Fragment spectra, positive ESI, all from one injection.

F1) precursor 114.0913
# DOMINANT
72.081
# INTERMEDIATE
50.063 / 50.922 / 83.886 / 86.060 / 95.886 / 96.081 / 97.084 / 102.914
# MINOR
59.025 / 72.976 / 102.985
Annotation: Tentative composition C6H12NO+. This spectrum alone may not be enough to confirm it. Retention time: 2545 s.
Peaks:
- 72.081 = C4H10N+ (C2H2O lost)
- 86.060 = C4H8NO+ (C2H4 lost)
- 96.081 = C6H10N+ (H2O lost)

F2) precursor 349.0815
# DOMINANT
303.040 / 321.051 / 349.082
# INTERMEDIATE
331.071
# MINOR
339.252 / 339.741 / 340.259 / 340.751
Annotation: Precursor loses H2O to 331.071, C2H4 to 321.051, C2H6O to 303.040. Tentative formulas, best first: C19H13N2O5+ 0.51; C17H18O6P+ 0.13. Top candidate: [M+H]+ of C19H12N2O5. Assuming C19H13N2O5+: peaks explained: 331.071 C19H11N2O4+, 321.051 C17H9N2O5+. Retention time: 2551 s.

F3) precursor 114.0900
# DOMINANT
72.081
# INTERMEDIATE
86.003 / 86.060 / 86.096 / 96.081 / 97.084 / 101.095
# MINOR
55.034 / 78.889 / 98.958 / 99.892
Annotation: Precursor loses H2O to 96.081, C2H2O to 72.081. Fragments with one fitting formula: 96.081 C6H10N+, 86.096 C5H12N+, 86.060 C4H8NO+, 72.081 C4H10N+. Retention time: 2595 s.

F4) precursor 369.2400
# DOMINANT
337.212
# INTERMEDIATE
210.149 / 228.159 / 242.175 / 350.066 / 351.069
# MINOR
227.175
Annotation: Tentative composition C19H33N2O5+. Retention time: 2609 s.
Peaks:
- 210.149 = C12H20NO2+
- 227.175 = C12H23N2O2+
- 228.159 = C12H22NO3+
- 242.175 = C13H24NO3+
- 337.212 = C18H29N2O4+ (CH4O lost)

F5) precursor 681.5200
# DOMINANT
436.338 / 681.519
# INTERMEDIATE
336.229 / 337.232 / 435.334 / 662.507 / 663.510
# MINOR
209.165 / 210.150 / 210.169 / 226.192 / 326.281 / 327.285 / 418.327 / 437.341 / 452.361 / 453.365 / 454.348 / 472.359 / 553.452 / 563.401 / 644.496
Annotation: Tentative formulas, best first: C37H74N2NaO5S+ 0.24. Retention time: 2632 s.

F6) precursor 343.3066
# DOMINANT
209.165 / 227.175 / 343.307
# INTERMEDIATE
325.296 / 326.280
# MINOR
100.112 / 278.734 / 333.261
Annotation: Composition C18H39N4O2+; not identified further. Retention time: 2635 s.

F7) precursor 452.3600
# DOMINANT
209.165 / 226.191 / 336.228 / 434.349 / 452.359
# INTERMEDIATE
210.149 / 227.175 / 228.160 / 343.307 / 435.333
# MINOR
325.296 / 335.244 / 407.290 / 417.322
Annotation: Ion C24H46N5O3+, likely [M+H]+ of C24H45N5O3; structure open. Retention time: 2638 s.
Peaks:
- 209.165 = C12H21N2O+
- 210.149 = C12H20NO2+
- 226.191 = C12H24N3O+
- 227.175 = C12H23N2O2+
- 228.160 = C12H22NO3+
- 336.228 = C18H30N3O3+
- 343.307 = C18H39N4O2+
- 434.349 = C24H44N5O2+ (H2O lost)
- 435.333 = C24H43N4O3+ (NH3 lost)
- 452.359 = C24H46N5O3+ precursor

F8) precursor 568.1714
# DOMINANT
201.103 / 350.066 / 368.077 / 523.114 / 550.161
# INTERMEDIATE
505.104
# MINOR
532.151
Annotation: Precursor loses H2O to 550.161, C2H7N to 523.114. Tentative formulas, best first: C29H31NO9P+ 0.48; C22H36NO12P2+ 0.35; C31H26N3O8+ 0.15. Retention time: 2655 s.

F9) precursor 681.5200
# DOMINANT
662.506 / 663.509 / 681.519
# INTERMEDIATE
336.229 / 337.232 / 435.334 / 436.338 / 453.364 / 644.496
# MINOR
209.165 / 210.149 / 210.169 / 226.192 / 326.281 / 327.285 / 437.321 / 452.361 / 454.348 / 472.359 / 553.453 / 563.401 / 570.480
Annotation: Tentative formulas, best first: C37H74N2NaO5S+ 0.22. Retention time: 2669 s.

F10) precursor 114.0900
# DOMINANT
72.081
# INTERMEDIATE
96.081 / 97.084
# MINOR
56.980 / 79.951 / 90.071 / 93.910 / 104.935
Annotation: Precursor loses H2O to 96.081, C2H2O to 72.081. Fragments with one fitting formula: 96.081 C6H10N+, 72.081 C4H10N+. Retention time: 2679 s.

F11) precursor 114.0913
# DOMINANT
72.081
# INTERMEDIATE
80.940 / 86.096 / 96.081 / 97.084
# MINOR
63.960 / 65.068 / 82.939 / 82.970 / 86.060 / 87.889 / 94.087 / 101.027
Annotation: Tentative composition C6H12NO+. Another ion of the same compound would help confirm this. Retention time: 2865 s.
Peaks:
- 72.081 = C4H10N+ (C2H2O lost)
- 86.060 = C4H8NO+ (C2H4 lost)
- 86.096 = C5H12N+ (CO lost)
- 96.081 = C6H10N+ (H2O lost)

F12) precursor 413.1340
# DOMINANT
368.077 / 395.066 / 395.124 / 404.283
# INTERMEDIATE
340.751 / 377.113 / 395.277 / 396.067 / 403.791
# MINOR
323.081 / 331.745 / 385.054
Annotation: Precursor loses H2O to 395.124, C2H7N to 368.077. Retention time: 2903 s.

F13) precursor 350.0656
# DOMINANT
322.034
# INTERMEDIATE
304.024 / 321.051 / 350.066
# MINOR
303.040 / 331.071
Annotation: Precursor loses C2H4 to 322.034, C2H6O to 304.024. Retention time: 2937 s.

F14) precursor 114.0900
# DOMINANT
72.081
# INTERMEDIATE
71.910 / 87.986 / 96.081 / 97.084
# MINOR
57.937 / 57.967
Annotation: Precursor loses C2H2O to 72.081. Fragments with one fitting formula: 96.081 C6H10N+, 72.081 C4H10N+. Retention time: 2946 s.

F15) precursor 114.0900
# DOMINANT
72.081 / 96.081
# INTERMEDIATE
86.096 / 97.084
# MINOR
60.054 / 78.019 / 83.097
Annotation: Precursor loses H2O to 96.081, C2H2O to 72.081. Fragments with one fitting formula: 96.081 C6H10N+, 86.096 C5H12N+, 72.081 C4H10N+. Retention time: 2981 s.

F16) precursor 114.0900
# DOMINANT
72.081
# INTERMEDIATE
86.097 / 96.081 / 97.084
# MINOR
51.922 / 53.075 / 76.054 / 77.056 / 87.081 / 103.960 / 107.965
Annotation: Precursor loses H2O to 96.081, C2H2O to 72.081. Fragments with one fitting formula: 96.081 C6H10N+, 86.097 C5H12N+, 72.081 C4H10N+. Retention time: 3017 s.

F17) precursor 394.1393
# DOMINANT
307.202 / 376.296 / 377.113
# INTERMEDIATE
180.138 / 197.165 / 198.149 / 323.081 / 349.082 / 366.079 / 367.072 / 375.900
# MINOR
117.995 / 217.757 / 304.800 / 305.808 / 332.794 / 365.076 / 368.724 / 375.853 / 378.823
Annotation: Precursor loses NH3 to 377.113, C2H7N to 349.082. Retention time: 3022 s.

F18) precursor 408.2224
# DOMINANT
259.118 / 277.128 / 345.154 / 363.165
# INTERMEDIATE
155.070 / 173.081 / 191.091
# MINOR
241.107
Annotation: Ion C18H34NO9+, likely [M+NH4]+ of C18H30O9; structure open. Class: Carboxylic acids and derivatives. Retention time: 3038 s.
Peaks:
- 155.070 = C8H11O3+
- 173.081 = C8H13O4+
- 191.091 = C8H15O5+
- 259.118 = C12H19O6+
- 277.128 = C12H21O7+
- 345.154 = C16H25O8+ (C2H9NO lost)
- 363.165 = C16H27O9+ (C2H7N lost)
Chance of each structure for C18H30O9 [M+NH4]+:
- CCOC(=O)CC(C)OC(=O)CC(C)OC(=O)CC(C)OC(=O)CC(C)O (in silico) (0.18)
- none of these (0.82)

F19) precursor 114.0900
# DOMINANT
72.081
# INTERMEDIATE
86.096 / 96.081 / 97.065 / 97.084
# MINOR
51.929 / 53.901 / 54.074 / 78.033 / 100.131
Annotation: Precursor loses C2H2O to 72.081. Fragments with one fitting formula: 96.081 C6H10N+, 86.096 C5H12N+, 72.081 C4H10N+. Retention time: 3148 s.

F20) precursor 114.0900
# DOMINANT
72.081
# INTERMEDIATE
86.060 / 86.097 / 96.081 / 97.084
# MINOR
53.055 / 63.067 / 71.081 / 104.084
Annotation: Precursor loses C2H2O to 72.081. Fragments with one fitting formula: 96.081 C6H10N+, 86.097 C5H12N+, 86.060 C4H8NO+, 72.081 C4H10N+. Retention time: 3183 s.

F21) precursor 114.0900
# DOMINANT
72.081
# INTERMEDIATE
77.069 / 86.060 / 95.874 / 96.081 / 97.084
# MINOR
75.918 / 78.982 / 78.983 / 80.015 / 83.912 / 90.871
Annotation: Precursor loses H2O to 96.081, C2H2O to 72.081. Fragments with one fitting formula: 96.081 C6H10N+, 86.060 C4H8NO+, 72.081 C4H10N+. Retention time: 3253 s.

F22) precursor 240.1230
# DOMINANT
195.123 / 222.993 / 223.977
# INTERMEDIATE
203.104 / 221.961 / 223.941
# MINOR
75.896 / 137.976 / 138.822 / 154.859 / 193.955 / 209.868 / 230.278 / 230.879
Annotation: Tentative composition C12H18NO4+. This scan alone may not settle the call. Some main peaks are unassigned, so the spectrum may be mixed. Retention time: 3268 s.

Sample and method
Source given for the study: environmental samples
MS platform: LTQ Orbitrap Velos Pro
Time: day 21
Health: hydraulic fracturing impacted
Setting: Laurel stream
Material: stream water
Microcosm type: abiotic
Treatment: DBNPA biocide
Title: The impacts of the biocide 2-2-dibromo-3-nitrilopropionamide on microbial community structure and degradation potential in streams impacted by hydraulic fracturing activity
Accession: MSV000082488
